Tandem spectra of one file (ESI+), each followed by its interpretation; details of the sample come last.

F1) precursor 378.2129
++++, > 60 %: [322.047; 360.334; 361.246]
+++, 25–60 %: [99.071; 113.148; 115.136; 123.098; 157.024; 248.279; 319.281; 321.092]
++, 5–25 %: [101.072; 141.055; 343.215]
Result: Tentative composition C17H32NO8+. This scan alone may not settle the call. Much of the strong signal is not assigned to this ion. Elutes at 4.3 min.

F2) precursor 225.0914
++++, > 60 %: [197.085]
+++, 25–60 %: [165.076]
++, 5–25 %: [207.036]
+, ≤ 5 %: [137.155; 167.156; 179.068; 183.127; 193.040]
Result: Tentative composition C15H13O2+. This scan alone may not settle the call. Much of the strong signal is not assigned to this ion. Elutes at 4.4 min.

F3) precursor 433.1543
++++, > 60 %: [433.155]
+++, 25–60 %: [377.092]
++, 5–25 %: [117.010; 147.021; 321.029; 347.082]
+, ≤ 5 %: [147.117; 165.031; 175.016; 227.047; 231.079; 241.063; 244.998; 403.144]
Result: Tentative composition C19H31O7P2+. Elutes at 4.4 min.
Ranked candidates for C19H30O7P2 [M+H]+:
CC(C)(C)c1ccc(OP2(=O)OCC3(COP(=O)(O)C3)CO2)c(C(C)(C)C)c1 (in silico): 16%
something else: 84%
Assigned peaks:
147.021 = C5H8O3P+
165.031 = C5H10O4P+
175.016 = C6H8O4P+
244.998 = C5H11O7P2+
321.029 = C11H15O7P2+
347.082 = C14H21O6P2+ (C5H10O lost)
377.092 = C15H23O7P2+ (C4H8 lost)
433.155 = C19H31O7P2+ precursor

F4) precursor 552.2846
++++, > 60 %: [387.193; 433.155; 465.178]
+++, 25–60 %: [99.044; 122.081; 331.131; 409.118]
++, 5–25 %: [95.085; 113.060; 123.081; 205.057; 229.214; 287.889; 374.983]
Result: By mass alone: 123.081 C8H11O+, 122.081 C4H12NO3+, 113.060 C6H9O2+, 99.044 C5H7O2+. Elutes at 4.4 min.

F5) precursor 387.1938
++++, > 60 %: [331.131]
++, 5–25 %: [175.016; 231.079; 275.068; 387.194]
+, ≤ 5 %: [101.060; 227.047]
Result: Precursor loses C4H8 to 331.131. Candidate ion formulas, none certain: C19H32O6P+, score 0.20. Elutes at 4.4 min.

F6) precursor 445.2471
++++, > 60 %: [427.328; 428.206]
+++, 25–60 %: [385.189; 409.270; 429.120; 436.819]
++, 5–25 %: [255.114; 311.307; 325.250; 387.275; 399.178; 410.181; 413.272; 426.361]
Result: Precursor loses HCl to 409.270. Elutes at 4.4 min.

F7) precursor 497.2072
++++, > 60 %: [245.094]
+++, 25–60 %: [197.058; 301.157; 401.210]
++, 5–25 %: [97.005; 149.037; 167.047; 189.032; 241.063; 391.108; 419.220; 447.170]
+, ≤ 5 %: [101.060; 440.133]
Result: Tentative composition C21H39O9P2+. Elutes at 4.4 min.
Assigned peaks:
97.005 = CH6O3P+
149.037 = C5H10O3P+
167.047 = C5H12O4P+
189.032 = C7H10O4P+
197.058 = C6H14O5P+
241.063 = C11H14O4P+
245.094 = C11H18O4P+
301.157 = C15H26O4P+
401.210 = C20H34O6P+ (CH5O3P lost)
447.170 = C20H33O7P2+ (CH6O2 lost)

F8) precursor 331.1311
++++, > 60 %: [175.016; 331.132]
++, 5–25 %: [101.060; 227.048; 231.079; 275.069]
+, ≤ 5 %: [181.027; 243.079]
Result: Tentative composition C15H24O6P+. Elutes at 4.5 min.
Ranked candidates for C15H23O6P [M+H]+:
CCCCOP(=O)(OCC1(CO)COC1)Oc1ccccc1 (in silico): 15%
something else: 85%
Assigned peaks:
101.060 = C5H9O2+
175.016 = C6H8O4P+
227.048 = C10H12O4P+
231.079 = C10H16O4P+
275.069 = C11H16O6P+ (C4H8 lost)
331.132 = C15H24O6P+ precursor

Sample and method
Sample origin: Homo sapiens
Acquired on: LTQ Velos ETD
Material: blood plasma
Clinical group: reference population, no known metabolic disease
Method: LC-MS/MS lipidomics positive mode
Title: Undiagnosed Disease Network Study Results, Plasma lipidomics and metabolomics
